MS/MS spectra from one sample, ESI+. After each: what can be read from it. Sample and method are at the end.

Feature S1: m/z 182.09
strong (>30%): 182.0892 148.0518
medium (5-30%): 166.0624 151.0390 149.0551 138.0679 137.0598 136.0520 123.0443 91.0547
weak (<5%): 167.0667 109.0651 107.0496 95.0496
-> No confident match or formula. RT 1.9 min.

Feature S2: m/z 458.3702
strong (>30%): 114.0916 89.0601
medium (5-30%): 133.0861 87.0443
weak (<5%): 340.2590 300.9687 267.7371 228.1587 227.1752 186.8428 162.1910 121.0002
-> By mass alone: 133.0861 C6H13O3+, 114.0916 C6H12NO+, 89.0601 C4H9O2+, 87.0443 C4H7O2+. Commonly read as 133.0861 (polyethylene glycol unit), 89.0601 (polyethylene glycol unit), though other structures fit. RT 1.8 min.

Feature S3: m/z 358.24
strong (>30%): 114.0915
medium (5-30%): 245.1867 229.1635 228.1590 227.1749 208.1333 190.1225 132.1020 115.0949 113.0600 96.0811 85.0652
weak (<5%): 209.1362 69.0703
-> Best ion formula, uncertain: C18H33N2O5+. The selected precursor is its M+1 isotope peak. (p = 0.51). RT 2.0 min.

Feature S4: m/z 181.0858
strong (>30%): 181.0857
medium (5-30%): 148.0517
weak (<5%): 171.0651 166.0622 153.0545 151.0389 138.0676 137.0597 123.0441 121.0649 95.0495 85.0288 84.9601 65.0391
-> By mass alone: 123.0441 C7H7O2+, 121.0649 C8H9O+, 95.0495 C6H7O+, 85.0288 C4H5O2+, 65.0391 C5H5+. RT 2.0 min.

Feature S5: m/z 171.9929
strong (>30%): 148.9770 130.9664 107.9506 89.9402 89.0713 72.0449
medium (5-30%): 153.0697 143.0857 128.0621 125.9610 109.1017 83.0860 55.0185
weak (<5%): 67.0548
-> Likely inorganic or metal-containing ion. (p = 0.80). RT 2.0 min.

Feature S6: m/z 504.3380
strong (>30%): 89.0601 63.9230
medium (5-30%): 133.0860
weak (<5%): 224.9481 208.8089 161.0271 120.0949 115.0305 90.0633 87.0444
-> By mass alone: 133.0860 C6H13O3+, 89.0601 C4H9O2+. Commonly read as 133.0860 (polyethylene glycol unit), 89.0601 (polyethylene glycol unit), though other structures fit. RT 1.8 min.

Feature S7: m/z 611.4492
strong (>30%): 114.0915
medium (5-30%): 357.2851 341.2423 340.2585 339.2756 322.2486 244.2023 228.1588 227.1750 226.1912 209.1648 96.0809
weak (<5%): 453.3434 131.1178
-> By mass alone: 114.0915 C6H12NO+, 96.0809 C6H10N+. RT 2.0 min.

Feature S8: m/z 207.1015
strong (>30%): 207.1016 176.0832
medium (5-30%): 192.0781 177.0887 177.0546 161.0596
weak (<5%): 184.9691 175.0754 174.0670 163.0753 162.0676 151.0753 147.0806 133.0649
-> Unknown. RT 1.9 min.

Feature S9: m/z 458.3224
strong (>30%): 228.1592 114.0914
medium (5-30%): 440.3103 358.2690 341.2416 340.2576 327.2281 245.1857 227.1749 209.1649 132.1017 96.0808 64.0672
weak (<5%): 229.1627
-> By mass alone: 114.0914 C6H12NO+, 96.0808 C6H10N+. RT 2.0 min.

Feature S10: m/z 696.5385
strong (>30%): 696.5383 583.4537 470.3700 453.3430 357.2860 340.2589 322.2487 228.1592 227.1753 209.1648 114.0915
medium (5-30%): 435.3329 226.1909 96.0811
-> By mass alone: 114.0915 C6H12NO+, 96.0811 C6H10N+. RT 1.8 min.

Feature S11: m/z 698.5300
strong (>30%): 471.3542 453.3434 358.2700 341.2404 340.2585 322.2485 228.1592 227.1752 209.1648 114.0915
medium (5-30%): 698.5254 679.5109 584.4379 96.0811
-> By mass alone: 114.0915 C6H12NO+, 96.0811 C6H10N+. RT 2.0 min.

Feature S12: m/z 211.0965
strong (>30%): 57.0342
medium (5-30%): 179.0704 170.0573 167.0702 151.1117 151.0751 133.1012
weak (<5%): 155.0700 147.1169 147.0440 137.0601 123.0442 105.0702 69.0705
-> By mass alone: 133.1012 C10H13+, 57.0342 C3H5O+. RT 1.9 min.

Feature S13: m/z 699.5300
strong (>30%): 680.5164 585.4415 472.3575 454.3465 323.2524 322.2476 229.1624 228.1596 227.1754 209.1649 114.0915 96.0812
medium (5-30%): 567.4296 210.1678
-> Tentatively NCCCCCC(=O)NCCCCCC(=O)NCCCCCC(=O)NCCCCCC(=O)NCCCCCC(=O)NCCCCCC(=O)O (C36H68N6O7, [M+H]+). The selected precursor is its M+2 isotope peak. (p = 0.56). RT 2.0 min.

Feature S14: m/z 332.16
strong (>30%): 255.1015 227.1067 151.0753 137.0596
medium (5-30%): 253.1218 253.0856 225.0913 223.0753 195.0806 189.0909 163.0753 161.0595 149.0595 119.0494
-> Probably not a sample metabolite as such: calcium adduct ion, CaC11H29N2O5Na+. (p = 0.57). RT 1.8 min.

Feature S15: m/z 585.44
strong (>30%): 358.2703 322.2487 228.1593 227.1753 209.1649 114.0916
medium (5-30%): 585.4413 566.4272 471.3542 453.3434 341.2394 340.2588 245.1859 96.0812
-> Tentatively NCCCCCC(=O)NCCCCCC(=O)NCCCCCC(=O)NCCCCCC(=O)NCCCCCC(=O)O (C30H57N5O6, [M+H]+). The selected precursor is its M+1 isotope peak. (p = 0.56). RT 1.9 min.

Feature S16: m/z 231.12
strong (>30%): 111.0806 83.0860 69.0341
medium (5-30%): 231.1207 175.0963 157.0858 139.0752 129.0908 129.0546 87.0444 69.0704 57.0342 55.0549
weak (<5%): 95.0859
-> By mass alone: 69.0704 C5H9+, 55.0549 C4H7+. RT 1.8 min.

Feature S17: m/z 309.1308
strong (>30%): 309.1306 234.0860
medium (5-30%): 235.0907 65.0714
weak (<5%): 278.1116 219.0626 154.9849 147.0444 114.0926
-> Not annotated. RT 1.8 min.

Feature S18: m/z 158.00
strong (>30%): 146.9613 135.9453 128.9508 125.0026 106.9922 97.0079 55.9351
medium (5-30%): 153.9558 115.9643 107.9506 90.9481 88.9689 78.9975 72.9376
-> Likely inorganic or metal-containing ion. (p = 0.80). RT 2.0 min.

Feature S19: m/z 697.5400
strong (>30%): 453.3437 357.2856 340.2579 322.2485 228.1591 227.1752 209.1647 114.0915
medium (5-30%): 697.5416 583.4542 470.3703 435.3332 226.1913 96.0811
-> Likely formula C36H69N7O6 ([M+H]+, ion C36H70N7O6+). The selected precursor is its M+1 isotope peak. (p = 0.71). RT 1.8 min.

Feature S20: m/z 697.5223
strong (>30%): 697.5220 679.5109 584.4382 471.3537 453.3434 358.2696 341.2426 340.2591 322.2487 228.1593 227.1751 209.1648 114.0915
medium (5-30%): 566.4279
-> By mass alone: 114.0915 C6H12NO+. RT 2.0 min.

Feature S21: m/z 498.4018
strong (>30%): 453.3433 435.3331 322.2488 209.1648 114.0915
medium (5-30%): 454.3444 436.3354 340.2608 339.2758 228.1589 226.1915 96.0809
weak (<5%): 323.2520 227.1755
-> By mass alone: 114.0915 C6H12NO+, 96.0809 C6H10N+. RT 1.9 min.

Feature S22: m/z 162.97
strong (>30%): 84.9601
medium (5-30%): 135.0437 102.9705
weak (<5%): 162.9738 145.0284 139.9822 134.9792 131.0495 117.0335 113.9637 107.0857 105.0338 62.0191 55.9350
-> Likely inorganic or metal-containing ion. This scan alone may not settle the call. (p = 0.78). RT 1.8 min.

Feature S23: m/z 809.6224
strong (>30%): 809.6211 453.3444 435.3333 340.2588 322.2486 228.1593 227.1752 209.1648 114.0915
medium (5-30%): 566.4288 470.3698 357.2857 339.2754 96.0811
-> By mass alone: 114.0915 C6H12NO+, 96.0811 C6H10N+. RT 1.9 min.

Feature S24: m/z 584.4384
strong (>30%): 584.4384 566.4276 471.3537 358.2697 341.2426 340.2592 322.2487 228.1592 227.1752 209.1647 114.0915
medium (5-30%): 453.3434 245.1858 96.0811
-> By mass alone: 114.0915 C6H12NO+, 96.0811 C6H10N+. RT 1.9 min.

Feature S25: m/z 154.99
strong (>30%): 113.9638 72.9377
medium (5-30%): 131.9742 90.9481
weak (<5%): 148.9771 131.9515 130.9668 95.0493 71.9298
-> Likely inorganic or metal-containing ion. (p = 0.80). RT 2.0 min.

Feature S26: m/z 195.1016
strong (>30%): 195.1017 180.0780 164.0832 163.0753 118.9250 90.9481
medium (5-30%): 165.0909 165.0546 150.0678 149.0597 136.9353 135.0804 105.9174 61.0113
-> By mass alone: 135.0804 C9H11O+. RT 1.9 min.

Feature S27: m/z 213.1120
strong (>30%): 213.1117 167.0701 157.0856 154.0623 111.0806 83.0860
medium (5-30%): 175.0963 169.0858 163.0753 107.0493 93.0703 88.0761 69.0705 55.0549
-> By mass alone: 111.0806 C7H11O+, 107.0493 C7H7O+, 93.0703 C7H9+, 88.0761 C4H10NO+, 83.0860 C6H11+, 69.0705 C5H9+, 55.0549 C4H7+. RT 1.8 min.

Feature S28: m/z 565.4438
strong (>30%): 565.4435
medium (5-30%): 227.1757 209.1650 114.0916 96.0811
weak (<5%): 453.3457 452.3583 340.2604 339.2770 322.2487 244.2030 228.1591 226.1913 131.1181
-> By mass alone: 131.1181 C6H15N2O+, 114.0916 C6H12NO+, 96.0811 C6H10N+. RT 1.9 min.

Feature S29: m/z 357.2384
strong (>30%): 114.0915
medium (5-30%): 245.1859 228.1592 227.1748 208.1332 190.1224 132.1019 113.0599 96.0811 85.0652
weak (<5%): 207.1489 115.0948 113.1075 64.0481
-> By mass alone: 132.1019 C6H14NO2+, 114.0915 C6H12NO+, 113.0599 C6H9O2+, 96.0811 C6H10N+, 85.0652 C5H9O+. RT 2.0 min.

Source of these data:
Species: Euphorbiaceae
Mass spectrometer: Q-Exactive Plus
Preparation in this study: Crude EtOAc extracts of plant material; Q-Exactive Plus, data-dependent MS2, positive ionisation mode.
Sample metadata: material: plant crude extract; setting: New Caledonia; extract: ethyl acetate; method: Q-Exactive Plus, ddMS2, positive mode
Project: New Caledonian Euphorbiaceae part1
Accession: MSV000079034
